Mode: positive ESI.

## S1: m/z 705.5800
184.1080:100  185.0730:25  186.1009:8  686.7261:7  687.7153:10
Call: Best ion formula, uncertain: C40H82O7P+. A better scan would help confirm this. Observed at 1099 s.

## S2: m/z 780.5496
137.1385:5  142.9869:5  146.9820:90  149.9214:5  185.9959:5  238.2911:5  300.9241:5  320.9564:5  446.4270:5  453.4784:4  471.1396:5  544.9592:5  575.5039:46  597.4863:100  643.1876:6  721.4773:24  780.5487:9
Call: Ion C42H80NNaO8P+, likely [M+Na]+ of C42H80NO8P; structure open. Confidence 0.81. Observed at 1142 s.
Peak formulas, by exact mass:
m/z 142.9869 C3H5NaO3P+
m/z 146.9820 C2H5NaO4P+
m/z 185.9959 C6H5NO4P+
m/z 721.4773 C39H71NaO8P+ (C3H9N lost)
m/z 780.5487 C42H80NNaO8P+ precursor

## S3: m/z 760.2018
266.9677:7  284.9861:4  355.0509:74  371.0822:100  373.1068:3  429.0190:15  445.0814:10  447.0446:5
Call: Likely siloxane background ion. A better scan would help confirm this. Confidence 0.93. Observed at 1087 s.

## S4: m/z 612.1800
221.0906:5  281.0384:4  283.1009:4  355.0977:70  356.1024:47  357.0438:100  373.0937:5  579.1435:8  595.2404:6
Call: Likely siloxane background ion. A better scan would help confirm this. Confidence 0.90. Observed at 1228 s.

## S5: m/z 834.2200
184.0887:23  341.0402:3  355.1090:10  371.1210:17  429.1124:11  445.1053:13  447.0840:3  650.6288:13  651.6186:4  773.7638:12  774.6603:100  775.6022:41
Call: Likely siloxane background ion. A better scan would help confirm this. Confidence 0.93. Observed at 1182 s.

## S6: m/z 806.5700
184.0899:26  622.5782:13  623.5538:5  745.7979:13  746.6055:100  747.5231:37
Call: Best ion formula, uncertain: C46H81NO8P+. Much of the strong signal is not assigned to this ion. Observed at 1061 s.

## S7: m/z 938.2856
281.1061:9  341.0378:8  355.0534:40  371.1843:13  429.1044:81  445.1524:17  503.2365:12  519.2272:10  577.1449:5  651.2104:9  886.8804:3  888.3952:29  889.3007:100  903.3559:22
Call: Likely siloxane background ion. A better scan would help confirm this. Confidence 0.93. Observed at 1228 s.

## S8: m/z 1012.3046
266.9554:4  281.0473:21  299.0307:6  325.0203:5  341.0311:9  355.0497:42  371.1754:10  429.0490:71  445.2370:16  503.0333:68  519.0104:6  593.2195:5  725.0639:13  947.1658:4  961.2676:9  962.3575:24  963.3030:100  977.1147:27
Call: Likely siloxane background ion. A better scan would help confirm this. Confidence 0.93. Observed at 1299 s.

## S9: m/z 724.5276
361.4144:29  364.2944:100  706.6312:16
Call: Best ion formula, uncertain: C41H75NO7P+. A better scan would help confirm this. Observed at 1210 s.

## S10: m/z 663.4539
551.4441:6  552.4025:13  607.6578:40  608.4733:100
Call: Composition C42H64O4P+; not identified further. A better scan would help confirm this. Much of the strong signal is not assigned to this ion. Observed at 1267 s.

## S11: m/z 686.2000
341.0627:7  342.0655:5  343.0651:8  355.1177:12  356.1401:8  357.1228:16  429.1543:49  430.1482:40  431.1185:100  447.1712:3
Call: Likely siloxane background ion. A better scan would help confirm this. Confidence 0.93. Observed at 1301 s.

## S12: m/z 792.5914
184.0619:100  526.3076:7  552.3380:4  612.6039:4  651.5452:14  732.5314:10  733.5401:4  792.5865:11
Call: Best ion formula, uncertain: C46H83NO7P+. Observed at 1185 s.

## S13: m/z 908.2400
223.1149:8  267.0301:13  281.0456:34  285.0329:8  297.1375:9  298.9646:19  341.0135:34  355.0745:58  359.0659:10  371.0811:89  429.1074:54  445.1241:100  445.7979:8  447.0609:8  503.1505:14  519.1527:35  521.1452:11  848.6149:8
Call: Likely siloxane background ion. A better scan would help confirm this. Confidence 0.93. Observed at 1268 s.

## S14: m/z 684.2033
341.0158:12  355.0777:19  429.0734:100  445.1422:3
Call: Likely siloxane background ion. A better scan would help confirm this. Confidence 0.93. Observed at 1310 s.

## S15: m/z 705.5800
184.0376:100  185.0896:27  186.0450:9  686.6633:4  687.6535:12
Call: Best ion formula, uncertain: C40H82O7P+. A better scan would help confirm this. Observed at 1091 s.

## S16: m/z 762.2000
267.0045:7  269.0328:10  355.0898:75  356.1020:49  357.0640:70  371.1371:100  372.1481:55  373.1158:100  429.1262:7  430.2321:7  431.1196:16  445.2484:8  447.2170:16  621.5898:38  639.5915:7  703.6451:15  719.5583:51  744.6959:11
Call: Likely siloxane background ion. A better scan would help confirm this. Confidence 0.93. Observed at 1087 s.

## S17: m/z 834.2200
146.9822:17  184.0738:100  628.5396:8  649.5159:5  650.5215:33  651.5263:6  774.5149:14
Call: Likely siloxane background ion. A better scan would help confirm this. Confidence 0.93. Observed at 1182 s.

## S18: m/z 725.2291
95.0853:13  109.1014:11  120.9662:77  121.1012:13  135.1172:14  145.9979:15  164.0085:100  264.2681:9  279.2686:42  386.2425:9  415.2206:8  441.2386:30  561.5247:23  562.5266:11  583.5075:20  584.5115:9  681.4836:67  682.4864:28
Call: Best ion formula, uncertain: C33H41O18+. A better scan would help confirm this. Much of the strong signal is not assigned to this ion. Observed at 1305 s.

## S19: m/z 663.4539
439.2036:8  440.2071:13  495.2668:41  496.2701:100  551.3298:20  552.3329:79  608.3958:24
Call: [M+H]+ of C42H63O4P, probably Tris(2,4-di-tert-butylphenyl)phosphate, CC(C)(C)c1ccc(OP(=O)(Oc2ccc(C(C)(C)C)cc2C(C)(C)C)Oc2ccc(C(C)(C)C)cc2C(C)(C)C)c(C(C)(C)C)c1. Observed at 1267 s.

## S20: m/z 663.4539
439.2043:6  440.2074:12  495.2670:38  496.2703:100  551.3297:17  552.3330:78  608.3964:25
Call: [M+H]+ of C42H63O4P, probably Tris(2,4-di-tert-butylphenyl)phosphate, CC(C)(C)c1ccc(OP(=O)(Oc2ccc(C(C)(C)C)cc2C(C)(C)C)Oc2ccc(C(C)(C)C)cc2C(C)(C)C)c(C(C)(C)C)c1. Observed at 1276 s.

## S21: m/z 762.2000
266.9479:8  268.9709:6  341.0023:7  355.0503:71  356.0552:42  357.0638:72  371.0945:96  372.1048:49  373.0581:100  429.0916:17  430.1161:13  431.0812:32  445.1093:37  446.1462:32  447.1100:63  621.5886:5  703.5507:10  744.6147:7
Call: Likely siloxane background ion. A better scan would help confirm this. Confidence 0.93. Observed at 1070 s.

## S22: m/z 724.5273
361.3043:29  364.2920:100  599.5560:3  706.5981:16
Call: Best ion formula, uncertain: C41H75NO7P+. A better scan would help confirm this. Observed at 1218 s.

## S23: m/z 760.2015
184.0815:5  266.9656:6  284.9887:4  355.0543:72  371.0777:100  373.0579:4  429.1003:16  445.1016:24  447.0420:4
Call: Likely siloxane background ion. A better scan would help confirm this. Confidence 0.93. Observed at 1078 s.

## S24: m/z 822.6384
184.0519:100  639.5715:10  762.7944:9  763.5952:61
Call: Likely the lipid PC O-40:5 (C48H88NO7P, [M+H]+). A better scan would help confirm this. Confidence 0.73. Observed at 1303 s.
Peak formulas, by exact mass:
m/z 639.5715 C43H75O3+

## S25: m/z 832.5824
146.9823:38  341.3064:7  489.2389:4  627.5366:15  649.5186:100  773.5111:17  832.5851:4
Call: A weak lead: PC 38:4, C46H84NO8P, [M+Na]+. Confidence 0.50. Observed at 1247 s.
Peak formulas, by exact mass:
m/z 146.9823 C2H5NaO4P+
m/z 341.3064 C21H41O3+
m/z 489.2389 C25H39NaO6P+
m/z 627.5366 C41H71O4+
m/z 773.5111 C43H75NaO8P+ (C3H9N lost)
m/z 832.5851 C46H84NNaO8P+ precursor

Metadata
MS platform: LTQ Velos ETD
This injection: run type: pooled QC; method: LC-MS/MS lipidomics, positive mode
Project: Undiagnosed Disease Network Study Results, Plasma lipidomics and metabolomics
